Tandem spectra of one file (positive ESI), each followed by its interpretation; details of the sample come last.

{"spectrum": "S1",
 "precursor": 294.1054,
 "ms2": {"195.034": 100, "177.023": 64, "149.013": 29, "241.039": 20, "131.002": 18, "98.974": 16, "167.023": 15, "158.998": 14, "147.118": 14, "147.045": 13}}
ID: No confident formula. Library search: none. Observed at 163 s.

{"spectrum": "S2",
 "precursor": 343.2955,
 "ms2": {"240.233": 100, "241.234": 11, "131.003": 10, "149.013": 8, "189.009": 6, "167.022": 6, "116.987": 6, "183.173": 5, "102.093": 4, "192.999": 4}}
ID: Ion formula C19H39N2O3+; adduct and structure open. This scan alone may not settle the call. Observed at 312 s.

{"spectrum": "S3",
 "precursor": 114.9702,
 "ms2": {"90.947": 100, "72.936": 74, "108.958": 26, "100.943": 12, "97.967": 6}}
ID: Reads as inorganic or metal-containing ion. Observed at 747 s.

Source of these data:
Organism or sample type: Malus domestica
Instrument: maXis
Strain: Fuji
Material: apple cider
